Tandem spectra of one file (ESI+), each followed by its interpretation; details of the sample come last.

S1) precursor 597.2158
127.0395 11 C6H7O3+
159.0804 3
167.0703 48 C9H11O3+
181.0496 46 C9H9O4+
185.0420 4
187.0758 11 C12H11O2+
191.0714 4 C11H11O3+
195.0648 4 C10H11O4+
205.0856 4 C12H13O3+
219.1021 11 C13H15O3+
221.0810 8 C12H13O4+
233.0575 4
233.0809 82 C13H13O4+
235.0969 3
251.0915 5 C13H15O5+
263.0916 33 C14H15O5+
281.1007 3
339.1220 4 C20H19O5+
355.1172 4
367.1162 8
381.1336 5
387.1445 17 C21H23O7+
399.1439 13 C22H23O7+
417.1546 100 C22H25O8+
435.2004 62 C23H31O8+
Call: [M+H]+ of C28H36O14; a weak lead is COc1cc(C(=O)C2COC(c3cc(OC)c(OC4OC(CO)C(O)C(O)C4O)c(OC)c3)C2CO)cc(OC)c1O or something close to it. Likely class: Lignan glycosides. Estimated probability 0.51. Elutes at 4.4 min.

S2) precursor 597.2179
85.0290 3
127.0392 6 C6H7O3+
167.0704 30 C9H11O3+
181.0496 21 C9H9O4+
187.0754 5 C12H11O2+
219.1020 4 C13H15O3+
221.0815 6 C12H13O4+
233.0810 100 C13H13O4+
251.0919 4 C13H15O5+
263.0914 38 C14H15O5+
367.1178 5
387.1432 7 C21H23O7+
399.1435 7 C22H23O7+
417.1545 71 C22H25O8+
Call: [M+H]+ of C28H36O14; a weak lead is COc1cc(C(=O)C2COC(c3cc(OC)c(OC4OC(CO)C(O)C(O)C4O)c(OC)c3)C2CO)cc(OC)c1O or something close to it. Likely class: Lignan glycosides. Estimated probability 0.52. Elutes at 4.6 min.

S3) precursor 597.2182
85.0290 3
127.0391 8 C6H7O3+
167.0703 32 C9H11O3+
177.0908 3
181.0497 21 C9H9O4+
187.0762 4
205.0859 3
219.1021 13 C13H15O3+
233.0809 100 C13H13O4+
245.0809 4
251.0911 4 C13H15O5+
255.1226 42 C13H19O5+
263.0915 35 C14H15O5+
387.1428 8 C21H23O7+
399.1455 9 C22H23O7+
417.1546 70 C22H25O8+
435.1997 8 C23H31O8+
495.1121 3
Call: [M+H]+ of C28H36O14; a weak lead is COc1cc(C(=O)C2COC(c3cc(OC)c(OC4OC(CO)C(O)C(O)C4O)c(OC)c3)C2CO)cc(OC)c1O or something close to it. Likely class: Lignan glycosides. Estimated probability 0.51. Elutes at 4.6 min.

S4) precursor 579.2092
167.0703 36 C9H11O3+
173.0602 4 C11H9O2+
181.0497 12 C9H9O4+
205.0856 2 C12H13O3+
233.0810 10 C13H13O4+
235.0965 7 C13H15O4+
307.0587 2
325.0703 7 C18H13O6+
337.0715 3
355.0815 3 C19H15O7+
379.0806 5
387.1437 38 C21H23O7+
393.0973 5
399.1441 3 C22H23O7+
403.0812 2
405.0960 2
409.0917 5
411.1066 8
417.1544 28 C22H25O8+
421.0927 5
423.1051 3
439.1027 6
441.1184 4
447.1088 2 C25H19O8+
457.1129 9
459.1287 4 C23H23O10+
465.1166 5 C25H21O9+
483.1280 6 C25H23O10+ (loss of C3H12O3)
489.1179 3
495.1261 4
507.1270 6
513.1392 4 C26H25O11+ (loss of C2H10O2)
525.1403 8
543.1514 6
561.1592 6
579.2073 100 C28H35O13+ precursor
Call: Best ion formula, uncertain: C28H35O13+. A better scan would help confirm this. Estimated probability 0.86. Elutes at 4.4 min.

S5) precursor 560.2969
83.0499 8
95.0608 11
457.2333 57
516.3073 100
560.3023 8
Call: Losses from the precursor: CO2 to 516.3073. Fragments with one fitting formula: 95.0608 C5H7N2+, 83.0499 C5H7O+. Formula candidates: C29H42N3O8+ (score 0.15, explains 74%). Elutes at 4.4 min.

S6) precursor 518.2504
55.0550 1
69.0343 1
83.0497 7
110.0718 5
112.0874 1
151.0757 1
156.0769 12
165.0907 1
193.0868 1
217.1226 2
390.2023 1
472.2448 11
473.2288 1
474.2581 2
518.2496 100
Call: Losses from the precursor: CH2O2 to 472.2448. Fragments with one fitting formula: 156.0769 C6H10N3O2+, 83.0497 C5H7O+, 69.0343 C4H5O+, 55.0550 C4H7+. Formula candidates: C26H36N3O8+ (score 0.44, explains 100%). Elutes at 4.4 min.

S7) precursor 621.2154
70.9438 3
85.0292 3 C4H5O2+
136.9217 3
158.9973 7
201.0367 9 C6H10NaO6+
203.0536 6 C6H12NaO6+
223.8568 3
232.0712 25 C11H13NaO4+•
233.0793 17 C11H14NaO4+
269.0329 7
277.0389 15
295.0488 12
303.0551 5 C8H15O12+
321.0635 9
383.0789 4 C11H20NaO13+
391.4547 4
411.1407 17 C21H24NaO7+
413.0925 8
431.1022 5
454.2474 3
499.4828 4
575.1443 15
621.2141 100 C28H38NaO14+ precursor
Call: C28H38NaO14+; most likely C28H38O14 as [M+Na]+. No structure assigned. Estimated probability 0.98. Elutes at 4.4 min.
Structure candidates for C28H38O14 [M+Na]+, most likely first: COc1cc(C(OC2OC(CO)C(O)C(O)C2O)C(CO)Oc2c(OC)cc(C=CCO)cc2OC)cc(OC)c1O, p=0.13; COc1cc(C(O)C(COC2OC(CO)C(O)C(O)C2O)Oc2c(OC)cc(CC=CO)cc2OC)cc(OC)c1O, p=0.12; none of these, p=0.75

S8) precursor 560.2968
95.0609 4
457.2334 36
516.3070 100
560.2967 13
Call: Losses from the precursor: CO2 to 516.3070. Formula candidates: C29H42N3O8+ (score 0.17, explains 100%). Elutes at 4.4 min.

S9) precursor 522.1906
58.9958 8 C2H3S+
70.0294 17 C3H4NO+
73.0291 27 C3H5O2+
84.0449 10 C4H6NO+
99.0558 9 C4H7N2O+
105.0341 15 C7H5O+
105.0702 13 C8H9+
111.0265 9 C6H7S+
114.0375 9 C5H8NS+
116.0167 13 C4H6NOS+
130.0500 31 C5H8NO3+
133.0648 12 C9H9O+
145.0608 100 C5H9N2O3+
157.0651 12 C11H9O+
158.0966 10 C11H12N+
167.0852 8
170.0963 9 C12H12N+
175.1481 25 C13H19+
177.0331 9
179.0858 13
197.0962 28
202.0685 33 C12H12NS+
203.0487 34
211.1692 13 C13H23O2+
217.0646 11
229.0671 11 C5H13N2O8+
241.0656 9
253.0640 11
254.0979 12
272.1093 19
290.1207 15 C16H20NO2S+
305.0959 13 C15H17N2O3S+
356.1307 15 C20H22NO3S+
375.1369 22 C19H23N2O4S+
406.1063 12 C18H20N3O6S+
442.1884 13
Call: C24H32N3O8S+; most likely C24H31N3O8S as [M+H]+. No structure assigned. Likely class: Carboxylic acids and derivatives. A better scan would help confirm this. Estimated probability 0.85. Elutes at 4.6 min.

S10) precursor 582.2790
154.1339 5
176.1157 6
416.2543 16
479.2154 11 C24H33NO9+•
495.2102 100
582.2791 42 C25H44NO14+ precursor
Call: Best ion formula, uncertain: C25H44NO14+. A better scan would help confirm this. Estimated probability 0.65. Elutes at 4.4 min.

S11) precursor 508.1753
70.0294 29 C3H4NO+
76.0400 14 C2H6NO2+
81.0341 9 C5H5O+
84.0450 12 C4H6NO+
91.0548 17 C7H7+
99.0559 12 C4H7N2O+
100.0219 12 C4H6NS+
111.0266 8 C6H7S+
116.0168 15 C4H6NOS+
119.0493 12 C8H7O+
126.0375 9 C6H8NS+
129.0672 7
130.0501 20 C5H8NO3+
144.0115 10 C5H6NO2S+
145.0608 100 C5H9N2O3+
155.0847 18
162.0229 10 C5H8NO3S+
182.0966 8
183.0807 33
187.0576 10 C12H11S+
199.0719 11 C8H11N2O4+
201.0912 10 C13H13O2+
203.0487 36
215.0518 9
216.0607 16
217.0689 13 C13H13OS+
230.1004 8 C14H16NS+
240.0839 16
241.0679 8
258.0948 19
269.0600 7
343.1096 7
361.1220 33 C18H21N2O4S+
415.1326 16 C21H23N2O5S+ (loss of C2H7NO3)
433.1442 12 C21H25N2O6S+ (loss of C2H5NO2)
508.1721 11 C23H30N3O8S+ precursor
Call: C23H30N3O8S+; most likely C23H29N3O8S as [M+H]+. No structure assigned. Likely class: Carboxylic acids and derivatives. Estimated probability 0.78. Elutes at 4.6 min.

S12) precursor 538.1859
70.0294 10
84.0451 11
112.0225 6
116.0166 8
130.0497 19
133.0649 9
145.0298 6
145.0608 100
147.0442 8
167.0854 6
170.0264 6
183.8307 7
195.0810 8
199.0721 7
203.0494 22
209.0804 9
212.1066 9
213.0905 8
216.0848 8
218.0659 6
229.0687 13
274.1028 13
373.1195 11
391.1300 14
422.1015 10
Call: Fragments with one fitting formula: 145.0608 C5H9N2O3+, 130.0497 C5H8NO3+, 84.0451 C4H6NO+, 70.0294 C3H4NO+. Elutes at 4.4 min.

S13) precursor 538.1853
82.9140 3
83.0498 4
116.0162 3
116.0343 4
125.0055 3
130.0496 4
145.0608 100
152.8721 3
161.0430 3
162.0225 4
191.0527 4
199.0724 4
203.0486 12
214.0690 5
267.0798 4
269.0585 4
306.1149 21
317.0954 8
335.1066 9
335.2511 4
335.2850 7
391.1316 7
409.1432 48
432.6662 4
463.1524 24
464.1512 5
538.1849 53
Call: Losses from the precursor: C2H5NO2 to 463.1524, C5H7NO3 to 409.1432. Fragments with one fitting formula: 145.0608 C5H9N2O3+. Elutes at 4.6 min.

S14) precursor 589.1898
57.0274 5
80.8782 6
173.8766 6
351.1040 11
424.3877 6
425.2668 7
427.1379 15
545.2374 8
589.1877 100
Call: Best ion formula, uncertain: C27H34NaO13+. Elutes at 4.5 min.

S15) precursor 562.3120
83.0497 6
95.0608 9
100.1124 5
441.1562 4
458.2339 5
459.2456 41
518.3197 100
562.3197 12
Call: Fragments with one fitting formula: 100.1124 C6H14N+, 95.0608 C5H7N2+, 83.0497 C5H7O+. Elutes at 4.4 min.

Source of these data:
Sample origin: Ratibida pinnata
MS platform: Orbitrap Fusion
Setting: botanical garden, adult live plants
Material: flower
Title: UM Matthaei botanical garden & Herbarium
